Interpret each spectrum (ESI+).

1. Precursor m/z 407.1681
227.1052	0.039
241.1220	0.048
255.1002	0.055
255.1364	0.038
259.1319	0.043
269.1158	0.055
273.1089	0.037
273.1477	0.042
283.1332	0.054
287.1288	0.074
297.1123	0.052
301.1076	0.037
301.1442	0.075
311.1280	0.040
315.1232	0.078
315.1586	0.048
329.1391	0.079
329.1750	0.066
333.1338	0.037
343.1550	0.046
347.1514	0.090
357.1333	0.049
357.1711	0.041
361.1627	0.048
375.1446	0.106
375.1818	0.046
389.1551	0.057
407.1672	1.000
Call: Tentative composition C21H27O8+. A better scan would help confirm this. Eluted at 6.7 min.

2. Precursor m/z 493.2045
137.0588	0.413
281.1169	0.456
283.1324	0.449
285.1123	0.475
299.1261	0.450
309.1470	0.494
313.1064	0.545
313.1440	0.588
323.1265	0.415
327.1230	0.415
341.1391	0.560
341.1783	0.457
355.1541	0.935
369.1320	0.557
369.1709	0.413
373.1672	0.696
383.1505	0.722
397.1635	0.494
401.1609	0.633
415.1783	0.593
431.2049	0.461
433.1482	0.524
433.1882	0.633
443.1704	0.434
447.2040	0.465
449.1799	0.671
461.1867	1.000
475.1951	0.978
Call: Tentative composition C25H33O10+. A better scan would help confirm this. Eluted at 6.8 min.

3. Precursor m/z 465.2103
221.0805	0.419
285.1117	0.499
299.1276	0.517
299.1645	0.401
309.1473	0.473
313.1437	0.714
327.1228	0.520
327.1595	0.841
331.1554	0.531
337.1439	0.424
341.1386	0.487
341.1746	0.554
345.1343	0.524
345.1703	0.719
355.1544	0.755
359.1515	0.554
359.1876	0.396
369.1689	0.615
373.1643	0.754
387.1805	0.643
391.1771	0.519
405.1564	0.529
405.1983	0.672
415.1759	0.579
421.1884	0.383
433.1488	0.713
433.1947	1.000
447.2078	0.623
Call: Tentative composition C24H33O9+. A better scan would help confirm this. Eluted at 7.2 min.

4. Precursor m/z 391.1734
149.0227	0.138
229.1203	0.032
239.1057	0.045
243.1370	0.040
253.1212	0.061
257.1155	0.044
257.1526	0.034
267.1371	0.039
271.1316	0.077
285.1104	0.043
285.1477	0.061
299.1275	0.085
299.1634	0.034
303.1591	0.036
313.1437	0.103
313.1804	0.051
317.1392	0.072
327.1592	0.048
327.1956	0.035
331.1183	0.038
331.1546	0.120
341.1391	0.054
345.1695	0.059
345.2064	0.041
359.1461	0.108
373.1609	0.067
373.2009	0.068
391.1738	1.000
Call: Ion C21H27O7+, likely [M+H]+ of C21H26O7; structure open. Eluted at 7.2 min.

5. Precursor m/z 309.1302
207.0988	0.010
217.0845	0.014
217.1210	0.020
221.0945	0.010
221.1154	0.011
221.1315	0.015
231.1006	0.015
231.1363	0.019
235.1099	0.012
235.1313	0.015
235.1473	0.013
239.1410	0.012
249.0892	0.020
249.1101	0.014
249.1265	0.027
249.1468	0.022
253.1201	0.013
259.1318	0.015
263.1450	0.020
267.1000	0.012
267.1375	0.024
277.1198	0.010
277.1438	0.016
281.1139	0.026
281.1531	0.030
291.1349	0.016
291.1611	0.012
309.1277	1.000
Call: Likely calcium adduct ion: CaC14H25N2OS+. Eluted at 7.7 min.

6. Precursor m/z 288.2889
88.0752	0.031 "C4H10NO+"
96.0807	0.005 "C6H10N+"
106.0857	0.053 "C4H12NO2+"
114.0911	0.014 "C6H12NO+"
116.0706	0.006
129.0907	0.006 "C7H13O2+"
206.1184	0.006
214.0928	0.005
224.1271	0.012
227.1995	0.019
228.1079	0.008
231.0221	0.006
256.0991	0.008
256.1543	0.006
265.0089	0.007
270.1562	0.006
279.0227	0.014
288.2887	1.000 "C17H38NO2+ (precursor)"
Call: Composition C17H38NO2+; not identified further. Eluted at 7.8 min.
Candidates for C17H34O2 [M+NH4]+, with the chance of each: Methyl hexadecanoate, CCCCCCCCCCCCCCCC(=O)OC, p=0.30; FA 17:0, CCCCCCCCCCCCCCCCC(=O)O, p=0.18; something else, p=0.52

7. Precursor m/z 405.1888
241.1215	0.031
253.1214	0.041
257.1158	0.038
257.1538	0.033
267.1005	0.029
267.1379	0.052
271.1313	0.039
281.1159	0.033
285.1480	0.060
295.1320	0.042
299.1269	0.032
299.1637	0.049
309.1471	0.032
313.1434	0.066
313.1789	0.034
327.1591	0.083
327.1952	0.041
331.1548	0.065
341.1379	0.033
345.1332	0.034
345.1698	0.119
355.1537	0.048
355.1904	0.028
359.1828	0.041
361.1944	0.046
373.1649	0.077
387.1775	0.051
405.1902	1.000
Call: Ion C22H29O7+, likely [M+H]+ of C22H28O7; structure open. Eluted at 7.9 min.

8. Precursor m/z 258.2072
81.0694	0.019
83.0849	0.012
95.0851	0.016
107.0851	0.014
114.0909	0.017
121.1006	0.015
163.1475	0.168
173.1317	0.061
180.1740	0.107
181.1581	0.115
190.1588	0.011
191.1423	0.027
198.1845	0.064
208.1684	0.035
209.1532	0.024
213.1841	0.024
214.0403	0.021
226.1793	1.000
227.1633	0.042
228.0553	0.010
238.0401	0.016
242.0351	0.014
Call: Not annotated. Eluted at 8.1 min.

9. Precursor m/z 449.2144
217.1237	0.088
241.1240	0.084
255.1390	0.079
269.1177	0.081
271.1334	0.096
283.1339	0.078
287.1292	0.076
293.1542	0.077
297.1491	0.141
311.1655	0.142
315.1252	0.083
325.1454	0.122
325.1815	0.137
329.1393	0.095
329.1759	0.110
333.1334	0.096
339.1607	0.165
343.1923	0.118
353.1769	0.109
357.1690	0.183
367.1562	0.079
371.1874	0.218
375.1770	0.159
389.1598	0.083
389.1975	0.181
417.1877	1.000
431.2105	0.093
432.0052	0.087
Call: Neutral losses: CH4O to 417.1877. Eluted at 8.3 min.

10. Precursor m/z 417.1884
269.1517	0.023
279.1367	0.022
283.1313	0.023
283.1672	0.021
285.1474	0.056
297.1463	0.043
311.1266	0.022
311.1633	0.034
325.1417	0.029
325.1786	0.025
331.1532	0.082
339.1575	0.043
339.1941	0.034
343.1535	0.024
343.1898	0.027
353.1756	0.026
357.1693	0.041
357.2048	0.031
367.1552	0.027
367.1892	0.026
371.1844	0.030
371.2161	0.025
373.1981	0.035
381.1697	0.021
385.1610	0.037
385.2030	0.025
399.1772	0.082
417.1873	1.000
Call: Neutral losses: H2O to 399.1772, CH4O to 385.1610, CO2 to 373.1981. Eluted at 8.3 min.

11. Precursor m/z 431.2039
227.1405	0.018
279.1357	0.020 "C19H19O2+"
283.1315	0.023 "C18H19O3+"
283.1661	0.021
293.1150	0.022
293.1515	0.024 "C20H21O2+"
295.1688	0.017 "C20H23O2+"
297.1464	0.030 "C19H21O3+"
307.1319	0.021
311.1645	0.040
313.1773	0.018
321.1472	0.026 "C21H21O3+"
325.1410	0.030 "C20H21O4+"
325.1782	0.025 "C21H25O3+"
329.1735	0.018 "C20H25O4+"
339.1567	0.044 "C21H23O4+ (loss of C3H8O3)"
353.1735	0.051 "C22H25O4+ (loss of C2H6O3)"
353.2113	0.034
357.1679	0.032 "C21H25O5+ (loss of C3H6O2)"
357.2055	0.024
371.1834	0.062 "C22H27O5+ (loss of C2H4O2)"
381.1682	0.026 "C23H25O5+ (loss of CH6O2)"
381.2062	0.024
387.2136	0.025
399.1786	0.050 "C23H27O6+ (loss of CH4O)"
413.1923	0.021
413.2318	0.019
431.2056	1.000 "C24H31O7+ (precursor)"
Call: Tentative composition C24H31O7+. A better scan would help confirm this. Eluted at 8.6 min.

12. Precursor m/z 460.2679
69.0338	0.018
107.0853	0.020
111.0436	0.021
119.0850	1.000 "C9H11+"
129.0541	0.047 "C6H9O3+"
133.0643	0.023
135.0799	0.356 "C9H11O+"
147.0647	0.037
281.1375	0.036
415.2103	0.018
Call: Tentative composition C26H38NO6+. A better scan would help confirm this. Eluted at 8.6 min.

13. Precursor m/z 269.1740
73.0642	0.016
109.1005	0.046 "C8H13+"
125.0957	0.012
135.0798	0.055 "C9H11O+"
137.0954	0.053 "C9H13O+"
139.0748	0.048 "C8H11O2+"
149.1318	0.040
151.1110	0.014
151.1475	0.056 "C11H19+"
167.1060	0.015
167.1423	0.031
175.1474	0.030
177.1265	0.011
191.1422	0.070 "C13H19O+ (loss of C2H6O3)"
193.1579	0.104 "C13H21O+ (loss of C2H4O3)"
195.1371	1.000 "C12H19O2+ (loss of C3H6O2)"
209.0957	0.011
209.1319	0.014
213.1112	0.020
219.1370	0.010
237.1473	0.050 "C14H21O3+ (loss of CH4O)"
269.1743	0.072 "C15H25O4+ (precursor)"
Call: Ion C15H25O4+, likely [M+H]+ of C15H24O4; structure open. Eluted at 8.8 min.

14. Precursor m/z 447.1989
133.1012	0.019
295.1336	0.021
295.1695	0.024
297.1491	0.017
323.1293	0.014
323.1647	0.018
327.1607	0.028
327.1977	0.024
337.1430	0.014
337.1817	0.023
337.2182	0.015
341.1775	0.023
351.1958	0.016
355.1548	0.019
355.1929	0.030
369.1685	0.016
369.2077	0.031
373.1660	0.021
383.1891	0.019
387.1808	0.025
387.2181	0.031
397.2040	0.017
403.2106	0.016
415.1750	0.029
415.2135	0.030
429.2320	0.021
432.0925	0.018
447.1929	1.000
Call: Tentative composition C24H31O8+. A better scan would help confirm this. Eluted at 8.8 min.

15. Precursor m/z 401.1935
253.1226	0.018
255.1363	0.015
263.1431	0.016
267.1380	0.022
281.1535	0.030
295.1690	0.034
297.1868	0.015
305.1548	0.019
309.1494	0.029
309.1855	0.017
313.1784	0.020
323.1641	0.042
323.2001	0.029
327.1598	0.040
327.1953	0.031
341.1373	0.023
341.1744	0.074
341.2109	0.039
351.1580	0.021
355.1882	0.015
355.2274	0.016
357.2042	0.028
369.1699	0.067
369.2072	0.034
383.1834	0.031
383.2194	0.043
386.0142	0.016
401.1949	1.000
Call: Neutral losses: H2O to 383.1834, CO2 to 357.2042, CH2O2 to 355.1882, C6H10O4 to 255.1363. Eluted at 8.9 min.

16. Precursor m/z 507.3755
249.1926	0.060 "C13H26N2NaO+"
266.1710	0.011
475.3484	1.000 "C26H48N2NaO4+ (loss of CH4O)"
507.3737	0.432 "C27H52N2NaO5+ (precursor)"
Call: Tentative composition C27H52N2NaO5+. Eluted at 8.9 min.
Candidates for C27H52N2O5 [M+Na]+, with the chance of each: CCCCCCCCCCCCCC=CC(O)C(CO)NC(=O)CCCCCCNC(=O)OC, p=0.11; something else, p=0.89

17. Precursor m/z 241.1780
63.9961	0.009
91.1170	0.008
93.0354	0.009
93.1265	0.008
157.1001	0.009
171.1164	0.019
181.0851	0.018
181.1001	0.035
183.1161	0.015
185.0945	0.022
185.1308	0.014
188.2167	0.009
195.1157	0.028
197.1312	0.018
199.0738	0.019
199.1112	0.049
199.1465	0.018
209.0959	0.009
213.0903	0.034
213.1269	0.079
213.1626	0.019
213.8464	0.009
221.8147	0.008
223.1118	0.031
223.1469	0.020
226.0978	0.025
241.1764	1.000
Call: Unknown. Eluted at 9.0 min.

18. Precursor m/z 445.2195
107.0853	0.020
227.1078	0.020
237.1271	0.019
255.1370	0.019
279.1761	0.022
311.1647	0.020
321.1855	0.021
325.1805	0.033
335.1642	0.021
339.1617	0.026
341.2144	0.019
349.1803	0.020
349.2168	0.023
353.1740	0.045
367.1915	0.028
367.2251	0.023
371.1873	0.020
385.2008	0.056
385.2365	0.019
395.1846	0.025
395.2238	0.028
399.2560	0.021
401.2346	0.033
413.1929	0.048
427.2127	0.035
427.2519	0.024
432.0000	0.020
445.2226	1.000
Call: Tentative composition C25H33O7+. A better scan would help confirm this. Eluted at 9.0 min.

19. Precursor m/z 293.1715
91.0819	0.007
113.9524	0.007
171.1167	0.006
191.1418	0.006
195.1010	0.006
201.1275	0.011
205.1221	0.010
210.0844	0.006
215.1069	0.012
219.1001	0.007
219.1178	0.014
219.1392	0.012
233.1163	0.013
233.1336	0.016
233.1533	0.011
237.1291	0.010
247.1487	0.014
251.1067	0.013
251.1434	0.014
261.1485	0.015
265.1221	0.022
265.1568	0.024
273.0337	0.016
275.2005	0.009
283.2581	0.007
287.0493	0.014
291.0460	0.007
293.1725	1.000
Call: Tentative composition C15H26NaO4+. This spectrum alone may not be enough to confirm it. Eluted at 9.0 min.

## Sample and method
Source given for the study: environmental samples
Mass spectrometer: Q Exactive
Sample: material: deep seawater dissolved organic matter; setting: Station M, Pacific, deep water (>500 m)
Data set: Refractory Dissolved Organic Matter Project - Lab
